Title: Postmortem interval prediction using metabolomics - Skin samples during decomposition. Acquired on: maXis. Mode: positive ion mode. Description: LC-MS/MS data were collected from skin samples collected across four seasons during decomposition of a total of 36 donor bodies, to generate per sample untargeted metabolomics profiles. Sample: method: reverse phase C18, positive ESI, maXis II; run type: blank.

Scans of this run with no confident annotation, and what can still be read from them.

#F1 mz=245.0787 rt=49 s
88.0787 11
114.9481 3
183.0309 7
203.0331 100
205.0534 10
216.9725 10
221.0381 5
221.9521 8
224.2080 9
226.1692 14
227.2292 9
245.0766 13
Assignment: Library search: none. Candidate ion formulas, none certain: C14H13O4+ (score 0.09, explains 26%). Losses from the precursor: C3H6 to 203.0331.

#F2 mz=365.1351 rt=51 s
141.0914 8 C8H13O2+
142.0770 8
151.0973 5 C6H15O4+
157.0859 5 C8H13O3+
163.0843 5
211.0902 1
251.1251 6
263.0490 4
323.0857 3 C17H16NaO5+ (C3H6 lost)
337.2012 7
339.2206 6
365.1383 100 precursor
Assignment: [M+Na]+ of C20H22O5, probably Di(propylene glycol) dibenzoate, CC(COCC(C)OC(=O)c1ccccc1)OC(=O)c1ccccc1. Another ion of the same compound would help confirm this.

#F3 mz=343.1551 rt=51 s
105.0120 8
163.0457 16
163.0749 100 C10H11O2+ (C10H12O3 lost)
164.0558 9
164.0767 5
208.1229 8
232.9740 9
240.1956 5
240.2340 5
259.0594 6 C14H11O5+ (C6H12 lost)
298.9370 9
320.8915 5
325.1095 5
326.0030 5
327.2874 9
Assignment: [M+H]+ of C20H22O5; best candidate, uncertain: Di(propylene glycol) dibenzoate, CC(COCC(C)OC(=O)c1ccccc1)OC(=O)c1ccccc1.
Structure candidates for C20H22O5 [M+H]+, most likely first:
- Di(propylene glycol) dibenzoate, CC(COCC(C)OC(=O)c1ccccc1)OC(=O)c1ccccc1: 0.66
- none of these: 0.34

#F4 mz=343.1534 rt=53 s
79.9252 10
105.0154 8
105.0359 37
119.0823 6
129.0501 9
163.0247 8
163.0743 100 C10H11O2+ (*CC(C)OC(=O)c1ccccc1)
164.0827 14
203.0092 8
304.2777 8
309.2218 7
315.1467 2
331.1990 4
Assignment: [M+H]+ of C20H22O5, probably Di(propylene glycol) dibenzoate, CC(COCC(C)OC(=O)c1ccccc1)OC(=O)c1ccccc1. This scan alone may not settle the call.
Structure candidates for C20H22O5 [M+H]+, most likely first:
- Di(propylene glycol) dibenzoate, CC(COCC(C)OC(=O)c1ccccc1)OC(=O)c1ccccc1: 0.79
- 2-(2-benzoyloxypropoxy)propyl benzoate, CC(COC(=O)c1ccccc1)OCC(C)OC(=O)c1ccccc1: 0.04
- none of these: 0.17

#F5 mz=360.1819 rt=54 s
105.0342 14 C7H5O+
106.0345 6
163.0752 100 C10H11O2+ (C10H15NO3 lost)
164.0784 19
164.1868 2
165.0849 3
179.8634 1
221.1166 4 C13H17O3+ (C7H9NO2 lost)
339.2153 3
343.1389 5
344.1612 2
Assignment: [M+NH4]+ of C20H22O5; best candidate, uncertain: Di(propylene glycol) dibenzoate, CC(COCC(C)OC(=O)c1ccccc1)OC(=O)c1ccccc1. Class: Benzene and substituted derivatives.
Structure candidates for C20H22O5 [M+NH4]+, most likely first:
- Di(propylene glycol) dibenzoate, CC(COCC(C)OC(=O)c1ccccc1)OC(=O)c1ccccc1: 0.62
- 2-(2-benzoyloxypropoxy)propyl benzoate, CC(COC(=O)c1ccccc1)OCC(C)OC(=O)c1ccccc1: 0.14
- 2-(1-benzoyloxypropan-2-yloxy)propyl benzoate, CC(COC(=O)c1ccccc1)OC(C)COC(=O)c1ccccc1: 0.06
- 3-(3-benzoyloxypropoxy)propyl benzoate, O=C(OCCCOCCCOC(=O)c1ccccc1)c1ccccc1: 0.04
- none of these: 0.14

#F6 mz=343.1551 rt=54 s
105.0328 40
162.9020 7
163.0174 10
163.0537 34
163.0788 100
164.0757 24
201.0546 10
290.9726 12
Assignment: Ion formula C20H23O5+; adduct and structure open. This scan alone may not settle the call. Much of the strong signal is not assigned to this ion.

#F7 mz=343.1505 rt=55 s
86.0047 6
105.0270 12
163.0761 100 C10H11O2+ (*CC(C)OC(=O)c1ccccc1)
164.0796 24
167.9972 6
184.0361 4
314.1212 4
325.3117 3
327.0928 3
Assignment: [M+H]+ of C20H22O5, probably Di(propylene glycol) dibenzoate, CC(COCC(C)OC(=O)c1ccccc1)OC(=O)c1ccccc1. This scan alone may not settle the call.
Structure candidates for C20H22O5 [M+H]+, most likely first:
- Di(propylene glycol) dibenzoate, CC(COCC(C)OC(=O)c1ccccc1)OC(=O)c1ccccc1: 0.76
- 2-(2-benzoyloxypropoxy)propyl benzoate, CC(COC(=O)c1ccccc1)OCC(C)OC(=O)c1ccccc1: 0.04
- none of these: 0.20

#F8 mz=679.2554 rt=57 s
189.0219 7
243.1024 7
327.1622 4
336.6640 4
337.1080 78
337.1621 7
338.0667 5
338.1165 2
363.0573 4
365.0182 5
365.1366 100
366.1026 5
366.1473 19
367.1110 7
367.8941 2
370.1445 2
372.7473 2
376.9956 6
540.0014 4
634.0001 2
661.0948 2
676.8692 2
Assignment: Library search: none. Candidate ion formulas, none certain: C33H43O15+ (score 0.35, explains 79%).

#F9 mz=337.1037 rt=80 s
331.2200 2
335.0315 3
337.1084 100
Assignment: Ion formula C18H18NaO5+; adduct and structure open. Another ion of the same compound would help confirm this.

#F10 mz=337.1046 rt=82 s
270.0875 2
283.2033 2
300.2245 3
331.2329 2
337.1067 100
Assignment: Ion formula probably C18H18NaO5+. Another ion of the same compound would help confirm this.

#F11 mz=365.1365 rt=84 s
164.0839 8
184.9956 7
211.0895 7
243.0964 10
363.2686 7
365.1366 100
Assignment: Ion formula probably C20H22NaO5+. This scan alone may not settle the call.

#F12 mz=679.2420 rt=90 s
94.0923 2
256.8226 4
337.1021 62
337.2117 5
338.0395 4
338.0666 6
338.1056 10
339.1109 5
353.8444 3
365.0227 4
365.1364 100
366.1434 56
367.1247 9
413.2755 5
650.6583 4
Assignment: Ion formula probably C35H35N8O5S+. This scan alone may not settle the call.
Structure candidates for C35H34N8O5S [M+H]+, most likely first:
- [C-]#[N+]C(=Cc1cc2c(s1)-c1ccc(N(C)CCOC(=O)NCc3ccc(COc4nc(N)nc5nc[nH]c45)cc3)cc1C2(C)C)C(=O)OC: 0.19
- COC(=O)C(C#N)=Cc1cc2c(s1)-c1ccc(N(C)CCOC(=O)NCc3ccc(COc4nc(N)nc5nc[nH]c45)cc3)cc1C2(C)C: 0.09
- none of these: 0.72

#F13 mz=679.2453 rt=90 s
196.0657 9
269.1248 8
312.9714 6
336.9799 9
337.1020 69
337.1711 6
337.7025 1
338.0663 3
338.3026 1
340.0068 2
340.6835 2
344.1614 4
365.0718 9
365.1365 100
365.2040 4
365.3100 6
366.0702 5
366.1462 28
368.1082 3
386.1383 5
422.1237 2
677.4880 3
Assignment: Ion formula probably C35H35N8O5S+. This scan alone may not settle the call.
Structure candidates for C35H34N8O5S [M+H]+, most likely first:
- [C-]#[N+]C(=Cc1cc2c(s1)-c1ccc(N(C)CCOC(=O)NCc3ccc(COc4nc(N)nc5nc[nH]c45)cc3)cc1C2(C)C)C(=O)OC: 0.17
- COC(=O)C(C#N)=Cc1cc2c(s1)-c1ccc(N(C)CCOC(=O)NCc3ccc(COc4nc(N)nc5nc[nH]c45)cc3)cc1C2(C)C: 0.08
- none of these: 0.75

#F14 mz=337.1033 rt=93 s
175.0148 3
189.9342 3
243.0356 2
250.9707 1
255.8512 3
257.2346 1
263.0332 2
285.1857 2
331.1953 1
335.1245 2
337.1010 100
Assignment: Ion formula C18H18NaO5+; adduct and structure open. Another ion of the same compound would help confirm this.

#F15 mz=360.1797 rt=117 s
105.0360 10
112.9808 9
163.0742 100 C10H11O2+ (C10H15NO3 lost)
163.1910 2
164.0856 17
179.0788 5
287.0294 3
302.7450 2
313.1993 5
315.0341 4
321.1283 5
343.1724 7
352.2098 2
356.8784 4
Assignment: Ion formula probably C20H26NO5+. This scan alone may not settle the call.

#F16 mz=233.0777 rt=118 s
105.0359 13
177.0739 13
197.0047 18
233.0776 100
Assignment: Ion formula probably C11H14NaO4+. Another ion of the same compound would help confirm this.

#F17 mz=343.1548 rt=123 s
105.0199 7 C3H5O4+
105.0353 13 C7H5O+ benzoyl
106.0335 12
135.0461 8
162.9337 5
163.0164 6
163.0764 100 C10H11O2+ (*CC(C)OC(=O)c1ccccc1)
164.0746 26
165.0594 8
173.1072 7
241.2229 8
270.1162 7
323.2136 8
341.3076 8
Assignment: [M+H]+ of C20H22O5, probably Di(propylene glycol) dibenzoate, CC(COCC(C)OC(=O)c1ccccc1)OC(=O)c1ccccc1. This scan alone may not settle the call.
Structure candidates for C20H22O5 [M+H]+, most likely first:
- Di(propylene glycol) dibenzoate, CC(COCC(C)OC(=O)c1ccccc1)OC(=O)c1ccccc1: 0.75
- 3-(3-benzoyloxypropoxy)propyl benzoate, O=C(OCCCOCCCOC(=O)c1ccccc1)c1ccccc1: 0.07
- 2-(2-benzoyloxypropoxy)propyl benzoate, CC(COC(=O)c1ccccc1)OCC(C)OC(=O)c1ccccc1: 0.07
- none of these: 0.11

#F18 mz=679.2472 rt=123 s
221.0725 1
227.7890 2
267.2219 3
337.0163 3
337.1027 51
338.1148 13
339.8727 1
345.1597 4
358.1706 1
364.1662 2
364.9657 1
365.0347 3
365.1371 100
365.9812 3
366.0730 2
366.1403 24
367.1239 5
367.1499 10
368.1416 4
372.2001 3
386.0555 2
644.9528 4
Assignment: Ion formula probably C35H35N8O5S+. This scan alone may not settle the call.
Structure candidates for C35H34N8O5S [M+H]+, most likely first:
- [C-]#[N+]C(=Cc1cc2c(s1)-c1ccc(N(C)CCOC(=O)NCc3ccc(COc4nc(N)nc5nc[nH]c45)cc3)cc1C2(C)C)C(=O)OC: 0.21
- COC(=O)C(C#N)=Cc1cc2c(s1)-c1ccc(N(C)CCOC(=O)NCc3ccc(COc4nc(N)nc5nc[nH]c45)cc3)cc1C2(C)C: 0.06
- none of these: 0.73

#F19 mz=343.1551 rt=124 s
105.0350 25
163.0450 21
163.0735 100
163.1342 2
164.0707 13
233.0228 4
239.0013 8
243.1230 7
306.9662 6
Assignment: Ion formula C20H23O5+; adduct and structure open. This scan alone may not settle the call. Much of the strong signal is not assigned to this ion.

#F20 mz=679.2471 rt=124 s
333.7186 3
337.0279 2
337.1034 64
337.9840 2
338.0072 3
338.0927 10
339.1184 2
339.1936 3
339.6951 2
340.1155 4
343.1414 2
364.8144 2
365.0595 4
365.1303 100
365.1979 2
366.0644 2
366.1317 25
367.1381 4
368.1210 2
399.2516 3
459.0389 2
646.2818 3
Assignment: Ion formula probably C35H35N8O5S+. This scan alone may not settle the call.
Structure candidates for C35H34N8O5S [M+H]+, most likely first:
- [C-]#[N+]C(=Cc1cc2c(s1)-c1ccc(N(C)CCOC(=O)NCc3ccc(COc4nc(N)nc5nc[nH]c45)cc3)cc1C2(C)C)C(=O)OC: 0.21
- COC(=O)C(C#N)=Cc1cc2c(s1)-c1ccc(N(C)CCOC(=O)NCc3ccc(COc4nc(N)nc5nc[nH]c45)cc3)cc1C2(C)C: 0.06
- none of these: 0.73

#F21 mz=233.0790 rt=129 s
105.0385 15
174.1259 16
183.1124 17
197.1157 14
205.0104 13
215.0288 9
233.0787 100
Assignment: Ion formula probably C11H14NaO4+. Another ion of the same compound would help confirm this.

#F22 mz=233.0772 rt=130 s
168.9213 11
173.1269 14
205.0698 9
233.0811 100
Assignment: Ion formula probably C11H14NaO4+. Another ion of the same compound would help confirm this.
